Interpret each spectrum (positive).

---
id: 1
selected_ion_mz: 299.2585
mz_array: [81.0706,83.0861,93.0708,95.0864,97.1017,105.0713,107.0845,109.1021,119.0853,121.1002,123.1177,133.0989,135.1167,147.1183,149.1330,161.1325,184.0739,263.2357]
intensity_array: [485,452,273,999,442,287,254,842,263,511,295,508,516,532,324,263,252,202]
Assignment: By mass alone: 97.1017 C7H13+, 83.0861 C6H11+. Retention time: 7.2 min.

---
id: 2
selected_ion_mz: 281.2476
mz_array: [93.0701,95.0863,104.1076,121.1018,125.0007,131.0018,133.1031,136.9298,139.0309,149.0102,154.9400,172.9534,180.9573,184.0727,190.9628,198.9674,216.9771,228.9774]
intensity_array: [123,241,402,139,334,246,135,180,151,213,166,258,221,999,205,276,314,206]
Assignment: By mass alone: 121.1018 C9H13+, 93.0701 C7H9+. Retention time: 7.2 min.

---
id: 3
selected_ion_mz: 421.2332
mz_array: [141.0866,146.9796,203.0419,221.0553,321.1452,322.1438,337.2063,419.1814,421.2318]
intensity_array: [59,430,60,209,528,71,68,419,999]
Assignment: Ion formula probably C18H39NaO7P+. This spectrum alone may not be enough to confirm it. Retention time: 7.3 min.

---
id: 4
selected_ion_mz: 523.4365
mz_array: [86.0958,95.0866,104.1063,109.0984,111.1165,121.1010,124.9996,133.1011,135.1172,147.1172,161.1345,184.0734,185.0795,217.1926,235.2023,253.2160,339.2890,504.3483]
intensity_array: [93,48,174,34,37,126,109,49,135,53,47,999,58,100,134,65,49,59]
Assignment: By mass alone: 135.1172 C10H15+, 121.1010 C9H13+, 104.1063 C5H14NO+. Possible markers: 104.1063 (choline). Retention time: 7.4 min.

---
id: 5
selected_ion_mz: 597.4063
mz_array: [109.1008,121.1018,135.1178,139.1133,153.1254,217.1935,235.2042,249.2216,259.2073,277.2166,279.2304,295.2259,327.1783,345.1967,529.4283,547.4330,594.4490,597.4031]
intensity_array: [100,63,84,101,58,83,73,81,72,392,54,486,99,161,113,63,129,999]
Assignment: By mass alone: 121.1018 C9H13+, 109.1008 C8H13+. Retention time: 7.4 min.

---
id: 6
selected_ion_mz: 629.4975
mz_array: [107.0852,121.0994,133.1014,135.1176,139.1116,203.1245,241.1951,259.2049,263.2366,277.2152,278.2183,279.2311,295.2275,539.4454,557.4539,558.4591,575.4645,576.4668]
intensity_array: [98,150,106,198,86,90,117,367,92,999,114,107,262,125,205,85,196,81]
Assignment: Losses from the precursor: 3 H2O to 575.4645. By mass alone: 139.1116 C9H15O+, 133.1014 C10H13+, 107.0852 C8H11+. Retention time: 7.5 min.

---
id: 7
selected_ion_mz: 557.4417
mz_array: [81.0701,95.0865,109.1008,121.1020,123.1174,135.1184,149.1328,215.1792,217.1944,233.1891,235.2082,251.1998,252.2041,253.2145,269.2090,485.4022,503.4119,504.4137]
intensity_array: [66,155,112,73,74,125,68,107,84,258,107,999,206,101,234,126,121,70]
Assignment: Ion formula probably C32H61O7+. Retention time: 7.5 min.

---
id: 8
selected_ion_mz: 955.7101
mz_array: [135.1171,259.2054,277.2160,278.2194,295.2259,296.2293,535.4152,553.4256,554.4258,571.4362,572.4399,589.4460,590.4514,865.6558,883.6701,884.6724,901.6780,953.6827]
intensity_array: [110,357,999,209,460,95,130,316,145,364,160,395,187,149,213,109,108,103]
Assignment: Losses from the precursor: 3 H2O to 901.6780. By mass alone: 135.1171 C10H15+. Retention time: 7.7 min.

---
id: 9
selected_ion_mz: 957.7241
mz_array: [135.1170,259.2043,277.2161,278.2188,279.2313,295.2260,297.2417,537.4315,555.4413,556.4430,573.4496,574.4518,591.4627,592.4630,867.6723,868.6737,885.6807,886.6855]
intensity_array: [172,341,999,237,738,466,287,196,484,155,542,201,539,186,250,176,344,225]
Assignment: By mass alone: 135.1170 C10H15+. Retention time: 7.9 min.

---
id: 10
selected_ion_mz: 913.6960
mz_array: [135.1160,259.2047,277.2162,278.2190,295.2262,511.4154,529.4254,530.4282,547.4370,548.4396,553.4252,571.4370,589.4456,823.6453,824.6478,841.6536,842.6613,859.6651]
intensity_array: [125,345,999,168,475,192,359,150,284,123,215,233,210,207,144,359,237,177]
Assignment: Losses from the precursor: 3 H2O to 859.6651. By mass alone: 135.1160 C10H15+. Retention time: 8.0 min.

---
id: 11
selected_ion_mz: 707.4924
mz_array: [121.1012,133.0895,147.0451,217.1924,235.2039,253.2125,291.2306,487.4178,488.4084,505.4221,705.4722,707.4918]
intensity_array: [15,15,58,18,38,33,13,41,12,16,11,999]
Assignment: Ion formula probably C35H72NaO12+. Another ion of the same compound would help confirm this. Retention time: 8.1 min.

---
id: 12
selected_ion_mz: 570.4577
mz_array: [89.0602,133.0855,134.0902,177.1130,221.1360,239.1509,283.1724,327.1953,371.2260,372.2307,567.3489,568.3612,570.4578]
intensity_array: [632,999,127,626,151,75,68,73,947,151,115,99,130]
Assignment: C29H64NO9+; most likely C29H60O9 as [M+NH4]+. No structure assigned. This scan alone may not settle the call. Retention time: 8.1 min.
Structure candidates for C29H60O9 [M+NH4]+, most likely first: 0.19 CCCCCCCCCCCC(C)OCCOCCOCCOCCOCCOCCOCCOCCO; 0.05 CCCCCCCCCCCCCOCCOCCOCCOCCOCCOCCOCCOCCO; 0.76 something else

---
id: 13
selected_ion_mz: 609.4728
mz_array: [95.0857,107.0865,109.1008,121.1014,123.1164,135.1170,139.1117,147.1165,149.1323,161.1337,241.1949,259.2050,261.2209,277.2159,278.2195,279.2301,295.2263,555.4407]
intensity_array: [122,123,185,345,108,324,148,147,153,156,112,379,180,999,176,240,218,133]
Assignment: Losses from the precursor: 3 H2O to 555.4407. By mass alone: 135.1170 C10H15+, 121.1014 C9H13+, 109.1008 C8H13+. Retention time: 8.2 min.

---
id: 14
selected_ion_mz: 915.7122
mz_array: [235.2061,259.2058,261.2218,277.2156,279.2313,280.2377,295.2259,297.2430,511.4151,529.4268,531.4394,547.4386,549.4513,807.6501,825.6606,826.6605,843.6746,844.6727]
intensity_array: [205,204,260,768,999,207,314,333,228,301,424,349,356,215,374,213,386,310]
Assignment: Unassigned. Retention time: 8.2 min.

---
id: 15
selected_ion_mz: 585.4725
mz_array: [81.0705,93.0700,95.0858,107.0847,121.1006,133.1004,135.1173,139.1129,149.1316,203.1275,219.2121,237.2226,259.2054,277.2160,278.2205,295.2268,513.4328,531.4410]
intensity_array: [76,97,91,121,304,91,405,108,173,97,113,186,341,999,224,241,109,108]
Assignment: Losses from the precursor: 3 H2O to 531.4410. Candidate ion formulas, none certain: C34H65O7+ (77% of fragment height). If right, neutral C34H64O7, [M+H]+. Under C34H65O7+: main product ions: 277.2160 C18H29O2+, 259.2054 C18H27O+, 135.1173 C10H15+, 121.1006 C9H13+. Retention time: 8.3 min.

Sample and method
Source given for the study: food metagenome
Instrument: maXis
Preparation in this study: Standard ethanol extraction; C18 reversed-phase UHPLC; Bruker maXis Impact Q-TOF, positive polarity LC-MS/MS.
Sample metadata: method: C18 RP-UHPLC, positive mode, maXis Impact; extract: ethanol; material: green olive
Study: GFOP - Food - Plate12 fruit vegetable
Repository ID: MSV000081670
